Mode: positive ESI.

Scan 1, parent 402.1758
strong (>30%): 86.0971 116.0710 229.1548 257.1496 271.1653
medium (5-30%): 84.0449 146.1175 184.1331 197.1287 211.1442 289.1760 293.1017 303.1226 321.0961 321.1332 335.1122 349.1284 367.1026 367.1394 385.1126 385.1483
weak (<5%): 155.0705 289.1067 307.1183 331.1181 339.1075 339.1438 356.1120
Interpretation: Tentative composition C18H28NO9+. This scan alone may not settle the call. It comes off at 4.1 min.

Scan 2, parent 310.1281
strong (>30%): 292.1176 310.1281 [C15H20NO6+ precursor]
medium (5-30%): 103.0394 [C4H7O3+] 113.0236 [C5H5O3+] 131.0339 [C5H7O4+] 138.0913 [C8H12NO+] 161.0961 [C11H13O+] 163.0599 [C6H11O5+] 190.0860 [C11H12NO2+] 190.1227 [C12H16NO+] 204.1018 [C12H14NO2+] 218.0803 218.0922 218.1061 218.1174 [C13H16NO2+] 232.0955 236.0914 [C12H14NO4+] 246.1122 [C14H16NO3+] 250.0706 [C12H12NO5+] 250.1070 [C13H16NO4+] 250.1437 260.0914 [C14H14NO4+] 264.1219 274.1077 [C15H16NO4+] 278.1026 [C14H16NO5+] 278.1384 292.0809 292.1536
Interpretation: C15H20NO6+; most likely C15H19NO6 as [M+H]+. No structure assigned. Estimated probability 0.76. It comes off at 4.1 min.

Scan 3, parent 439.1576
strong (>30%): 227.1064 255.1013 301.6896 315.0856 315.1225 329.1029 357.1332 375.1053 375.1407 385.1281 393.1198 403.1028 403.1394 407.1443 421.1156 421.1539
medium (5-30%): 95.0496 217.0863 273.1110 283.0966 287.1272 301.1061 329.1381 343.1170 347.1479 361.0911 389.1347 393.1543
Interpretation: Tentative composition C19H28NaO10+. It comes off at 4.0 min.

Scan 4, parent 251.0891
strong (>30%): 59.0499 [C3H7O+] 251.0891 [C11H16NaO5+ precursor]
medium (5-30%): 117.0913 [C6H13O2+]
weak (<5%): 57.0343 [C3H5O+] 95.0496 99.0808 163.0755 175.1330 177.0912 191.0703 191.1067 205.0860 205.1225 219.0751 219.8933 233.0807 233.1172
Interpretation: Tentative composition C11H16NaO5+. This ion alone may not settle the call. Estimated probability 0.83. It comes off at 4.2 min.

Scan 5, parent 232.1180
strong (>30%): 127.0755 [C7H11O2+] 129.0548 [C6H9O3+] 137.0598 [C8H9O2+] 197.0445 200.0917 [C9H14NO4+]
medium (5-30%): 59.0498 [C3H7O+] 84.0450 101.0601 [C5H9O2+] 104.0709 114.0916 137.0233 [C7H5O3+] 155.0703 [C8H11O3+] 165.0546 [C9H9O3+] 169.0498 [C8H9O4+] 172.0755 173.0802 179.1069 183.0655 [C9H11O4+] 197.0806 [C10H13O4+] 197.1171 200.0702 204.0654 204.1017 214.0499 214.0863 215.0915 [C10H15O5+] 215.1278 232.1178 [C10H18NO5+ precursor]
Interpretation: Ion formula C10H18NO5+; adduct and structure open. Estimated probability 1.00. It comes off at 4.1 min.

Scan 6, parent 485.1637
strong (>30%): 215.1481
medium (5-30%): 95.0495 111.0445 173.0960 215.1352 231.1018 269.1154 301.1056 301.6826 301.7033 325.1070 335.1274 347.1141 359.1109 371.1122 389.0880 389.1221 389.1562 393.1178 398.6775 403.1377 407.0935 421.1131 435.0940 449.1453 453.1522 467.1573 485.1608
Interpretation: Small ions: 111.0445 C6H7O2+, 95.0495 C6H7O+. It comes off at 4.2 min.

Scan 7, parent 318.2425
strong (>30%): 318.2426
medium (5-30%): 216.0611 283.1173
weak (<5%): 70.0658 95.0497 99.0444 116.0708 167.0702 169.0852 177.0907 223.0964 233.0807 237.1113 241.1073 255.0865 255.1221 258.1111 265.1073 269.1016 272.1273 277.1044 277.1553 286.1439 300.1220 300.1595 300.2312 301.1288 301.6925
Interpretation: Ion formula C20H32NO2+; adduct and structure open. This scan alone may not settle the call. It comes off at 4.1 min.

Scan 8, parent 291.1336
strong (>30%): 291.1347 [C15H19N2O4+ precursor]
medium (5-30%): 218.1832 231.1018 [C14H15O3+] 231.1136 [C13H15N2O2+] 245.1176 273.0878 274.1072 [C15H16NO4+]
weak (<5%): 124.0761 [C7H10NO+] 134.0602 [C8H8NO+] 157.1013 [C12H13+] 159.1172 [C12H15+] 175.0758 [C11H11O2+] 185.0964 [C13H13O+] 187.1119 [C13H15O+] 189.0915 [C12H13O2+] 199.1120 [C14H15O+] 203.1068 [C13H15O2+] 213.0918 [C14H13O2+] 217.0861 [C13H13O3+] 217.1220 [C14H17O2+] 227.1066 233.0792 245.0810 [C14H13O4+] 246.1120 255.1023 259.1086 [C14H15N2O3+] 273.1120 273.1263
Interpretation: C15H19N2O4+; most likely C15H18N2O4 as [M+H]+. No structure assigned. Estimated probability 0.84. It comes off at 4.1 min.

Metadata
Study organism: Synechococcus and Environmental
Mass spectrometer: Q-Exactive HF
Preparation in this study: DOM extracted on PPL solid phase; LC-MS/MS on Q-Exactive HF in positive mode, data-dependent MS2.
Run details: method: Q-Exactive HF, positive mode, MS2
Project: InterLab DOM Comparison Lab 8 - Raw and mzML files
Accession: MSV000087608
